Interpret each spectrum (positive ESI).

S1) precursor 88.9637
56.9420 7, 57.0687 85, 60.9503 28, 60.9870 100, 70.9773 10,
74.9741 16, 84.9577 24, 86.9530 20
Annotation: Reads as inorganic or metal-containing ion. Estimated probability 0.80. Elutes at 4.8 min.

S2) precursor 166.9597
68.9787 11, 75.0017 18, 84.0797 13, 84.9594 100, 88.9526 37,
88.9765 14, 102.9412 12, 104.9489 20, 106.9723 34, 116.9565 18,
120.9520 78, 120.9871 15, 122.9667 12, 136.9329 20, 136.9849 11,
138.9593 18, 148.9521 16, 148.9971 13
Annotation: Reads as inorganic or metal-containing ion. Estimated probability 0.80. Elutes at 4.8 min.

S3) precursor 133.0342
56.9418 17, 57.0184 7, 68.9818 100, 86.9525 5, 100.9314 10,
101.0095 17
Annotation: Reads as magnesium adduct ion (MgC3H9O4+). Estimated probability 0.74. Elutes at 4.9 min.

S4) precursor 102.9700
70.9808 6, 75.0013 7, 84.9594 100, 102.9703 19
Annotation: Reads as inorganic or metal-containing ion. Estimated probability 0.80. Elutes at 4.9 min.

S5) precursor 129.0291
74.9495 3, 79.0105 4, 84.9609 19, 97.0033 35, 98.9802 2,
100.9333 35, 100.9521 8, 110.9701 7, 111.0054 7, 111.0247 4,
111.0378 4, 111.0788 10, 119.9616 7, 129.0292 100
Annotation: Reads as inorganic or metal-containing ion. This scan alone may not settle the call. Estimated probability 0.72. Elutes at 4.9 min.

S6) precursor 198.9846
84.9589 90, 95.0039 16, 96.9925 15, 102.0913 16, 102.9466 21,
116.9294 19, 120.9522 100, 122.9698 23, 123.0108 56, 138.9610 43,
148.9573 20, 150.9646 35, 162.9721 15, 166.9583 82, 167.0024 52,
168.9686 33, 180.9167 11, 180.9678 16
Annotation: Reads as inorganic or metal-containing ion. This scan alone may not settle the call. Estimated probability 0.78. Elutes at 5.0 min.

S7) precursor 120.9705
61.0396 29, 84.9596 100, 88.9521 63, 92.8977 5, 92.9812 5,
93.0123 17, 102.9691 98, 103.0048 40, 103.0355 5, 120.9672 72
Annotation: Reads as inorganic or metal-containing ion. Estimated probability 0.80. Elutes at 5.0 min.

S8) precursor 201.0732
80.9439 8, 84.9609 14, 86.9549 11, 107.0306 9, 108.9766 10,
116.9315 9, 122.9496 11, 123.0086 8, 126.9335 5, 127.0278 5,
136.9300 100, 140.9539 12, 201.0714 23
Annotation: Reads as inorganic or metal-containing ion. Estimated probability 0.80. Elutes at 5.0 min.

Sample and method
Organism or sample type: Mus musculus
Mass spectrometer: 6545 Q-TOF LC/MS
Preparation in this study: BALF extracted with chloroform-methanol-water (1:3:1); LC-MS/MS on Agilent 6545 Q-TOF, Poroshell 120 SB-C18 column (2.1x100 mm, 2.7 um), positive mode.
Material: bronchoalveolar lavage fluid
Latitude and longitude as deposited: 40.00 N, 83.02 W
Treatment: LPS ARDS plus IL10 engineered EVs
Extract: chloroform-methanol-water (1:3:1)
Health: ARDS model
Data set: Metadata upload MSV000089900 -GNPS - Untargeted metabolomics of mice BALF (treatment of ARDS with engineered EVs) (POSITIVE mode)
